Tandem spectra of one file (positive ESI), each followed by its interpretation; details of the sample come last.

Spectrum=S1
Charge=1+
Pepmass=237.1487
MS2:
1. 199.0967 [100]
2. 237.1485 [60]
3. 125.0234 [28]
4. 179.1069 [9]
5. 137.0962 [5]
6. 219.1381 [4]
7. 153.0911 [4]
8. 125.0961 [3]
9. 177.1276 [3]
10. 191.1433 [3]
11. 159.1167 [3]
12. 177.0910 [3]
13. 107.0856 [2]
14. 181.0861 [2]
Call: C14H21O3+; most likely C14H20O3 as [M+H]+. No structure assigned. Much of the strong signal is not assigned to this ion. Retention 434 s.

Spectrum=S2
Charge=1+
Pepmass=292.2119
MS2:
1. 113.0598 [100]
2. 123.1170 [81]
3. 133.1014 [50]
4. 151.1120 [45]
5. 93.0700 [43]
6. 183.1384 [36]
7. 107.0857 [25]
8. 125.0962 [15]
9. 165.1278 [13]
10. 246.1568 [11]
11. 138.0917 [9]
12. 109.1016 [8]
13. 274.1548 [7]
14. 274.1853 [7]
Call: C14H30NO5+; most likely C14H26O5 as [M+NH4]+. No structure assigned. Retention 445 s.
Peak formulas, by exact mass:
m/z 183.1384 C11H19O2+ loss of C3H11NO3
m/z 165.1278 C11H17O+ loss of C3H13NO4
m/z 151.1120 C10H15O+ loss of C4H15NO4
m/z 133.1014 C10H13+ loss of C4H17NO5
m/z 125.0962 C8H13O+ loss of C6H17NO4
m/z 123.1170 C9H15+ loss of C5H15NO5
m/z 113.0598 C6H9O2+ loss of C8H21NO3
m/z 109.1016 C8H13+ loss of C6H17NO5
m/z 107.0857 C8H11+ loss of C6H19NO5
m/z 93.0700 C7H9+ loss of C7H21NO5

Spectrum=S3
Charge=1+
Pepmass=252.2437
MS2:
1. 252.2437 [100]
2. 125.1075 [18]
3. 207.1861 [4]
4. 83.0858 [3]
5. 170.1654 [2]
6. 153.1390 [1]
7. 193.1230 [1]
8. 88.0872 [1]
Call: Tentatively 2,3-dicyclohexyl-1,1-dimethylguanidine, CN(C)C(=NC1CCCCC1)NC1CCCCC1 (C15H29N3, [M+H]+). Retention 450 s.
Peak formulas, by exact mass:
m/z 252.2437 C15H30N3+ (precursor)
m/z 207.1861 C13H23N2+ loss of C2H7N
m/z 170.1654 C9H20N3+ loss of C6H10
m/z 153.1390 C9H17N2+ loss of C6H13N
m/z 125.1075 C7H13N2+ loss of C8H17N
m/z 83.0858 C6H11+ loss of C9H19N3
Chance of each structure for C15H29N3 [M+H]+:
2,3-dicyclohexyl-1,1-dimethylguanidine, CN(C)C(=NC1CCCCC1)NC1CCCCC1, p=0.51
not listed, p=0.49

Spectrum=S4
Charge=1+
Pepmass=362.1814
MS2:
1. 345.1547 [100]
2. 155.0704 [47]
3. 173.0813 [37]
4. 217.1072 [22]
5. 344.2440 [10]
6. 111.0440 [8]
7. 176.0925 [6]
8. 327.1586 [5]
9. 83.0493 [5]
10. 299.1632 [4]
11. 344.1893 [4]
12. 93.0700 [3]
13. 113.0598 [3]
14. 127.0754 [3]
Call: Tentatively 1,4,11,14-tetraoxacycloicosane-5,10,15,20-tetrone, O=C1CCCCC(=O)OCCOC(=O)CCCCC(=O)OCCO1 (C16H24O8, [M+NH4]+). Likely class: Carboxylic acids and derivatives. Retention 452 s.
Peak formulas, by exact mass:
m/z 345.1547 C16H25O8+ loss of NH3
m/z 217.1072 C10H17O5+ loss of C6H11NO3
m/z 176.0925 C7H14NO4+ loss of C9H14O4
m/z 173.0813 C8H13O4+ loss of C8H15NO4
m/z 155.0704 C8H11O3+
m/z 111.0440 C6H7O2+
m/z 83.0493 C5H7O+
Chance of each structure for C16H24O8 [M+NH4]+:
1,4,11,14-tetraoxacycloicosane-5,10,15,20-tetrone, O=C1CCCCC(=O)OCCOC(=O)CCCCC(=O)OCCO1, p=0.52
1,6,11,16-tetraoxacycloicosane-2,5,12,15-tetrone, O=C1CCC(=O)OCCCCOC(=O)CCC(=O)OCCCCO1, p=0.03
not listed, p=0.45

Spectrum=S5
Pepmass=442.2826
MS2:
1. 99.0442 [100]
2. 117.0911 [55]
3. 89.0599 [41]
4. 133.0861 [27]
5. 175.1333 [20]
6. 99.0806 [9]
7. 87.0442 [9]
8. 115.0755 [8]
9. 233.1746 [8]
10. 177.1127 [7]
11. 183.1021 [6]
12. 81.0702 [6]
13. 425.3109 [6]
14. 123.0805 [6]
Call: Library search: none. No formula scored well. By mass alone: 133.0861 C6H13O3+, 123.0805 C8H11O+, 117.0911 C6H13O2+, 115.0755 C6H11O2+, 99.0806 C6H11O+, 99.0442 C5H7O2+, 89.0599 C4H9O2+, 87.0442 C4H7O2+, 81.0702 C6H9+. Often a marker: 133.0861 (polyethylene glycol unit), 89.0599 (polyethylene glycol unit); isomers are possible. Retention 426 s.

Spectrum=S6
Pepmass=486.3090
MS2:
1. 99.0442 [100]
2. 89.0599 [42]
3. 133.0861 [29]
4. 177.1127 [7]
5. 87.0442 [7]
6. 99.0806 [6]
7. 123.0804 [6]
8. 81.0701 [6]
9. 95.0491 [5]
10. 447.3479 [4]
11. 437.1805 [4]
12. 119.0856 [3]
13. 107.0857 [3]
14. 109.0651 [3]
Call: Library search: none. Tentative formulas, best first: C25H44NO8+, score 0.10. By mass alone: 133.0861 C6H13O3+, 123.0804 C8H11O+, 99.0806 C6H11O+, 99.0442 C5H7O2+, 89.0599 C4H9O2+, 87.0442 C4H7O2+, 81.0701 C6H9+. Often a marker: 133.0861 (polyethylene glycol unit), 89.0599 (polyethylene glycol unit); isomers are possible. Retention 436 s.

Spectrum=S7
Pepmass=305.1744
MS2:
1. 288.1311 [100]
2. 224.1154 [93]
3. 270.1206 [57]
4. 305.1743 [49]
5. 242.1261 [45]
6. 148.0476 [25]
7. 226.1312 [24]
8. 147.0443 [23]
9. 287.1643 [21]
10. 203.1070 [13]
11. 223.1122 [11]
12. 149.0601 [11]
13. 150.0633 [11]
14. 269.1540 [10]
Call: Best ion formula, uncertain: C18H25O4+. The call may need more than this one scan. Much of the strong signal is not assigned to this ion. Retention 447 s.

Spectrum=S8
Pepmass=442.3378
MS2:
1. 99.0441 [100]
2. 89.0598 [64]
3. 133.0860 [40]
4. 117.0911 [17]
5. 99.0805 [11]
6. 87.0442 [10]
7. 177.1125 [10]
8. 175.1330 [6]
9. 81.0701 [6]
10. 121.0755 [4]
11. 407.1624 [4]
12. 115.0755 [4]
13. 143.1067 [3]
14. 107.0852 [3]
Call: Tentatively PPG (7), CC(O)COC(C)COC(C)COC(C)COC(C)COC(C)COC(C)CO or a related isomer (C21H44O8, [M+NH4]+). Retention 428 s.
Peak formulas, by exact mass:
m/z 177.1125 C8H17O4+
m/z 175.1330 C9H19O3+
m/z 133.0860 C6H13O3+
m/z 117.0911 C6H13O2+
m/z 99.0805 C6H11O+
m/z 99.0441 C5H7O2+
m/z 89.0598 C4H9O2+
m/z 87.0442 C4H7O2+
m/z 81.0701 C6H9+

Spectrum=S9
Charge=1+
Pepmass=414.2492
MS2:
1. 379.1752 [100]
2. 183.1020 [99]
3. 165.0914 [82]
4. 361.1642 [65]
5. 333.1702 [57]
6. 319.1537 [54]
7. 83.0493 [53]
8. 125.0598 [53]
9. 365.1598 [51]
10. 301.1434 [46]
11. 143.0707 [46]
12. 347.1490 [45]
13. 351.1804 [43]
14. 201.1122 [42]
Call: Ion formula C21H36NO7+; adduct and structure open. Retention 417 s.
Peak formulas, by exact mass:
m/z 351.1804 C19H27O6+ loss of C2H9NO
m/z 333.1702 C19H25O5+ loss of C2H11NO2
m/z 319.1537 C18H23O5+ loss of C3H13NO2
m/z 301.1434 C18H21O4+ loss of C3H15NO3
m/z 201.1122 C10H17O4+
m/z 183.1020 C10H15O3+
m/z 165.0914 C10H13O2+
m/z 143.0707 C7H11O3+
m/z 125.0598 C7H9O2+
m/z 83.0493 C5H7O+

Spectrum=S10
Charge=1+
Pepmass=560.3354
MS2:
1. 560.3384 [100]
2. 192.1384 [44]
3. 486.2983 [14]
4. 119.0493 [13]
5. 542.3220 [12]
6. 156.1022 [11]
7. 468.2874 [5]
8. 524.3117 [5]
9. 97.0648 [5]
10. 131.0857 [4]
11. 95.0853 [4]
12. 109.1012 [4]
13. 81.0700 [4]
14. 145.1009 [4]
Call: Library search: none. Tentative formulas, best first: C30H46N3O7+, score 0.50. By mass alone: 156.1022 C8H14NO2+, 145.1009 C11H13+, 131.0857 C10H11+, 109.1012 C8H13+, 97.0648 C6H9O+, 95.0853 C7H11+, 81.0700 C6H9+. Retention 467 s.

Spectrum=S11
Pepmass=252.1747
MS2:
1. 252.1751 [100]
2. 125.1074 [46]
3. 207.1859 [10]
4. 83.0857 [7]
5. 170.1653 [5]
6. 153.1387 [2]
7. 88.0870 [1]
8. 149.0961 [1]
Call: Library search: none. Tentative formulas, best first: C10H26N3O2S+, score 0.39. Retention 450 s.

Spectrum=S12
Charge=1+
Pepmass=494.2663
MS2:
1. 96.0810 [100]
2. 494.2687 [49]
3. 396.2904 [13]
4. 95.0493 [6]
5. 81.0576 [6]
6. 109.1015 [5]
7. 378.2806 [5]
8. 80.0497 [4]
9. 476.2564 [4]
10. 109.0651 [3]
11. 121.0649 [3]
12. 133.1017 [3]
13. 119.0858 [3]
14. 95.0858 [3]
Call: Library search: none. No formula scored well. Losses from the precursor: H3PO4 to 396.2904. By mass alone: 96.0810 C6H10N+, 95.0493 C6H7O+. Retention 464 s.

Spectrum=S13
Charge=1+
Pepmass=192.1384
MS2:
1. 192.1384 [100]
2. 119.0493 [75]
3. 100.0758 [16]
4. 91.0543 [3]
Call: Tentatively DEET, CCN(CC)C(=O)c1cccc(C)c1 (C12H17NO, [M+H]+). Retention 443 s.
Peak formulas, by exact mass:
m/z 192.1384 C12H18NO+ (precursor)
m/z 119.0493 C8H7O+ loss of C4H11N
m/z 100.0758 C5H10NO+ loss of C7H8
Chance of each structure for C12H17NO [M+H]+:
DEET, CCN(CC)C(=O)c1cccc(C)c1, p=0.69
not listed, p=0.31

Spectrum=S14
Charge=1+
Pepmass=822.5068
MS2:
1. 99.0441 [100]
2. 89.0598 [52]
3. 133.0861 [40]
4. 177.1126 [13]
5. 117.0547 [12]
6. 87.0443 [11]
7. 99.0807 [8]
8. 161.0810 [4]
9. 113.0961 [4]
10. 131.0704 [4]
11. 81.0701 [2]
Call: C37H76NO18+; most likely C37H72O18 as [M+NH4]+. No structure assigned. Retention 433 s.
Peak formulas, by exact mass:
m/z 177.1126 C8H17O4+
m/z 161.0810 C7H13O4+
m/z 133.0861 C6H13O3+
m/z 117.0547 C5H9O3+
m/z 113.0961 C7H13O+
m/z 99.0807 C6H11O+
m/z 99.0441 C5H7O2+
m/z 89.0598 C4H9O2+
m/z 87.0443 C4H7O2+

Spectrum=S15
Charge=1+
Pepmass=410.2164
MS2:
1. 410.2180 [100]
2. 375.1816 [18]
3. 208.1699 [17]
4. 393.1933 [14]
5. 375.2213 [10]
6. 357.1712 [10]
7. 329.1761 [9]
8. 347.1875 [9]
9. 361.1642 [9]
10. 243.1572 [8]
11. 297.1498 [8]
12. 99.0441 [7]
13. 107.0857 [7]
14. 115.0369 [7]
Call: Ion formula C21H32NO7+; adduct and structure open. This scan alone may not settle the call. Retention 453 s.
Peak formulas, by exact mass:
m/z 410.2180 C21H32NO7+ (precursor)
m/z 375.1816 C21H27O6+ loss of H2O + NH3
m/z 361.1642 C20H25O6+ loss of CH7NO
m/z 357.1712 C21H25O5+ loss of 2 H2O + NH3
m/z 329.1761 C20H25O4+ loss of CH7NO3
m/z 297.1498 C19H21O3+ loss of C2H11NO4
m/z 208.1699 C13H22NO+
m/z 107.0857 C8H11+
m/z 99.0441 C5H7O2+

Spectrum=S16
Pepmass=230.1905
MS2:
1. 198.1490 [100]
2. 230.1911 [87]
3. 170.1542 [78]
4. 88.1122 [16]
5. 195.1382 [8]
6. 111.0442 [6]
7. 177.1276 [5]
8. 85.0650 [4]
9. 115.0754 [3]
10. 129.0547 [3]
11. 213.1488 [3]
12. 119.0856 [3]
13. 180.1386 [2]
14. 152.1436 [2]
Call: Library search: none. No formula scored well. Retention 427 s.

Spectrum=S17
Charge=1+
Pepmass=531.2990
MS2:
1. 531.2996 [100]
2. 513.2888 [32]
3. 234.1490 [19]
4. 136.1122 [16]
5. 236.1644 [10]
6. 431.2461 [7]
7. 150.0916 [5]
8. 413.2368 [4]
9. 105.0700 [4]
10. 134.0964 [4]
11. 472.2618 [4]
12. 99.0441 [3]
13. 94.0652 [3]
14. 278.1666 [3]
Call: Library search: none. Tentative formulas, best first: C30H44ClN2O4+, score 0.16. Losses from the precursor: H2O to 513.2888. By mass alone: 150.0916 C9H12NO+, 136.1122 C9H14N+, 134.0964 C9H12N+, 105.0700 C8H9+, 99.0441 C5H7O2+, 94.0652 C6H8N+. Retention 439 s.

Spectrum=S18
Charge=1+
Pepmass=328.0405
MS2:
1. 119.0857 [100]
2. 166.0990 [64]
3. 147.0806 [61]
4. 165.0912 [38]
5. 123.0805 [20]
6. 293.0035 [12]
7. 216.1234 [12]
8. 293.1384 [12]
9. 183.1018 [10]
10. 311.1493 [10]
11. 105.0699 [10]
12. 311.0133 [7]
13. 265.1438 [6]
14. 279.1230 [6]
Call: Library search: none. No formula scored well. Losses from the precursor: H2O + NH3 to 293.0035. By mass alone: 123.0805 C8H11O+, 119.0857 C9H11+, 105.0699 C8H9+. Retention 414 s.

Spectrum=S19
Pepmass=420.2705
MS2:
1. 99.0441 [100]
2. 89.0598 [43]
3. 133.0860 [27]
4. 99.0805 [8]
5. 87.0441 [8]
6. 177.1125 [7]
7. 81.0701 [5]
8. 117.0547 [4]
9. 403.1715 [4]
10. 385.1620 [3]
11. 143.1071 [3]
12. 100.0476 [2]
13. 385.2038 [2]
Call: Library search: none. Tentative formulas, best first: C19H38N3O7+, score 0.33. By mass alone: 133.0860 C6H13O3+, 99.0805 C6H11O+, 99.0441 C5H7O2+, 89.0598 C4H9O2+, 87.0441 C4H7O2+, 81.0701 C6H9+. Often a marker: 133.0860 (polyethylene glycol unit), 89.0598 (polyethylene glycol unit); isomers are possible. Retention 422 s.

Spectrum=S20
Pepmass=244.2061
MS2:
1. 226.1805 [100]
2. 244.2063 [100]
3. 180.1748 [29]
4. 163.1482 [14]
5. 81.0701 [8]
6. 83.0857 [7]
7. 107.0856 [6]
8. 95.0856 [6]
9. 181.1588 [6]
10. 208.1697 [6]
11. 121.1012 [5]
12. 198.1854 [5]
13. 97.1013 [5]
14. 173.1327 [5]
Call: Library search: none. No formula scored well. By mass alone: 163.1482 C12H19+, 121.1012 C9H13+, 107.0856 C8H11+, 95.0856 C7H11+, 83.0857 C6H11+, 81.0701 C6H9+. Retention 441 s.

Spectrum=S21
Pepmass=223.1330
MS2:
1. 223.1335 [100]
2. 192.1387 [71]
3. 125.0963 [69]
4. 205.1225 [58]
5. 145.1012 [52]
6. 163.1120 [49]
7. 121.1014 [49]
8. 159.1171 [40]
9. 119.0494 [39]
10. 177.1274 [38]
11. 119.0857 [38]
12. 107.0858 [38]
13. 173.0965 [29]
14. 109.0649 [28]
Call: Ion formula C13H19O3+; adduct and structure open. Retention 468 s.
Peak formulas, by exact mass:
m/z 223.1335 C13H19O3+ (precursor)
m/z 205.1225 C13H17O2+ loss of H2O
m/z 177.1274 C12H17O+ loss of CH2O2
m/z 173.0965 C12H13O+ loss of CH6O2
m/z 163.1120 C11H15O+ loss of C2H4O2
m/z 159.1171 C12H15+ loss of CH2O2 + H2O
m/z 145.1012 C11H13+ loss of C2H6O3
m/z 125.0963 C8H13O+ loss of C5H6O2
m/z 121.1014 C9H13+ loss of C4H6O3
m/z 119.0857 C9H11+ loss of C4H8O3
m/z 119.0494 C8H7O+ loss of C5H12O2
m/z 109.0649 C7H9O+ loss of C6H10O2
m/z 107.0858 C8H11+ loss of C5H8O3

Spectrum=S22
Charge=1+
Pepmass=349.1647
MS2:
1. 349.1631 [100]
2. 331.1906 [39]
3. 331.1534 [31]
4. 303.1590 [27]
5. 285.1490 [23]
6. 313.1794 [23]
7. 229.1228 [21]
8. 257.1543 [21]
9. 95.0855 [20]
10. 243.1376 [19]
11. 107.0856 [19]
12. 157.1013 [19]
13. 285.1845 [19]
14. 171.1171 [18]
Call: C19H25O6+; most likely C19H24O6 as [M+H]+. No structure assigned. Retention 447 s.
Peak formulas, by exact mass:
m/z 349.1631 C19H25O6+ (precursor)
m/z 331.1534 C19H23O5+ loss of H2O
m/z 303.1590 C18H23O4+ loss of CH2O2
m/z 285.1490 C18H21O3+ loss of CH2O2 + H2O
m/z 257.1543 C17H21O2+ loss of C2H4O4
m/z 243.1376 C16H19O2+ loss of C3H6O4
m/z 229.1228 C15H17O2+ loss of C4H8O4
m/z 171.1171 C13H15+ loss of C6H10O6
m/z 157.1013 C12H13+ loss of C7H12O6
m/z 107.0856 C8H11+
m/z 95.0855 C7H11+

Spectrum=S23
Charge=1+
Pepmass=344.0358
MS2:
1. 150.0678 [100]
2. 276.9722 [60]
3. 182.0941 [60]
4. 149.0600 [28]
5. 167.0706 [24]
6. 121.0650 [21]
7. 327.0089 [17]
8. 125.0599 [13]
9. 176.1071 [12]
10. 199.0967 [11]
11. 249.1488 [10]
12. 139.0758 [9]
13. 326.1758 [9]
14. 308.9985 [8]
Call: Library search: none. Tentative formulas, best first: C14H15ClNO5S+, score 0.28. Losses from the precursor: NH3 to 327.0089. By mass alone: 125.0599 C7H9O2+, 121.0650 C8H9O+. Retention 458 s.

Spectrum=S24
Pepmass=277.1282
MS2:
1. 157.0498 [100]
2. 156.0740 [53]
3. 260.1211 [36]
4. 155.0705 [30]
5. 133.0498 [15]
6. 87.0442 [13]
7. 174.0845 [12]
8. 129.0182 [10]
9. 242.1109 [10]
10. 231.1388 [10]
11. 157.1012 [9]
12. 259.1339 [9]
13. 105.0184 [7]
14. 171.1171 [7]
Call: Tentatively Triethyl citrate, CCOC(=O)CC(O)(CC(=O)OCC)C(=O)OCC or a related isomer (C12H20O7, [M+H]+). Retention 412 s.
Peak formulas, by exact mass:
m/z 157.0498 C7H9O4+ loss of C5H12O3
m/z 155.0705 C8H11O3+ loss of C4H10O4
m/z 133.0498 C5H9O4+ loss of C7H12O3
m/z 129.0182 C5H5O4+ loss of C7H16O3
m/z 105.0184 C3H5O4+ loss of C9H16O3
m/z 87.0442 C4H7O2+ loss of C8H14O5
Chance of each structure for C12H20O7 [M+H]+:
Triethyl citrate, CCOC(=O)CC(O)(CC(=O)OCC)C(=O)OCC, p=0.19
not listed, p=0.81

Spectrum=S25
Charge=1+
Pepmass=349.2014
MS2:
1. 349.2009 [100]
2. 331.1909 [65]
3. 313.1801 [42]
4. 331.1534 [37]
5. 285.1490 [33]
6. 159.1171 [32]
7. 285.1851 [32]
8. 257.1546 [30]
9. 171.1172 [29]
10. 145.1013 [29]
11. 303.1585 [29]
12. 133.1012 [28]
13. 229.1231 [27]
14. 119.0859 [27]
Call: C20H29O5+; most likely C20H28O5 as [M+H]+. No structure assigned. Retention 464 s.
Peak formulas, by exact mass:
m/z 349.2009 C20H29O5+ (precursor)
m/z 331.1909 C20H27O4+ loss of H2O
m/z 313.1801 C20H25O3+ loss of 2 H2O
m/z 303.1585 C18H23O4+ loss of C2H6O
m/z 285.1851 C19H25O2+ loss of CH2O2 + H2O
m/z 285.1490 C18H21O3+ loss of C2H8O2
m/z 257.1546 C17H21O2+ loss of C3H8O3
m/z 229.1231 C15H17O2+ loss of C5H12O3
m/z 171.1172 C13H15+ loss of C7H14O5
m/z 159.1171 C12H15+ loss of C8H14O5
m/z 145.1013 C11H13+
m/z 133.1012 C10H13+
m/z 119.0859 C9H11+

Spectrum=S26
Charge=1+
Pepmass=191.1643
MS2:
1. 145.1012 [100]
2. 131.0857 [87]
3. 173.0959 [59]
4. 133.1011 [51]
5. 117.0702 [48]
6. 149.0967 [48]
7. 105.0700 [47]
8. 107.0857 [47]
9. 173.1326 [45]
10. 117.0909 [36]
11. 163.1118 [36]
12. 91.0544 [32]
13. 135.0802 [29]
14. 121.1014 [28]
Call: C10H23O3+; most likely C10H22O3 as [M+H]+. No structure assigned. Much of the strong signal is not assigned to this ion. Retention 406 s.

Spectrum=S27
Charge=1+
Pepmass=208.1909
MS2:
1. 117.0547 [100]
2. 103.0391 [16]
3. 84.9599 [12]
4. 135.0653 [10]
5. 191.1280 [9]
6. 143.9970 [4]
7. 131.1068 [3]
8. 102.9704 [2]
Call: Best ion formula, uncertain: C10H26NO3+. This scan alone may not settle the call. Much of the strong signal is not assigned to this ion. Retention 415 s.

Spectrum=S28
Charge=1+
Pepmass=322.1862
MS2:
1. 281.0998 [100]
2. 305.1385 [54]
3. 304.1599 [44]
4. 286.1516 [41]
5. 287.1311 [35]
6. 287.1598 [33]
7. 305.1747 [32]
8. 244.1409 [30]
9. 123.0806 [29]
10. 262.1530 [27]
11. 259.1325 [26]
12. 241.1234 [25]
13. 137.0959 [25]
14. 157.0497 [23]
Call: Best ion formula, uncertain: C14H28NO7+. This ion alone may not settle the call. Much of the strong signal is not assigned to this ion. Retention 411 s.

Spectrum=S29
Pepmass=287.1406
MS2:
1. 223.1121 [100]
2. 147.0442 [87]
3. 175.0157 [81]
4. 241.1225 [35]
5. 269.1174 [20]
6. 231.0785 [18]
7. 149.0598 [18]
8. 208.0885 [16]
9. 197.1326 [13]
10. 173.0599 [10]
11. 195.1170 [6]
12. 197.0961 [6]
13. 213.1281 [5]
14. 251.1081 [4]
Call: Best ion formula, uncertain: C14H24O4P+. Retention 457 s.

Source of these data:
Species named by the depositors: Coral reef
Material: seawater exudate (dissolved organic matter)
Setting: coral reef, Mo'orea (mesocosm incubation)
Data set: IIN - Coral Reef Metabolites Moorea
MassIVE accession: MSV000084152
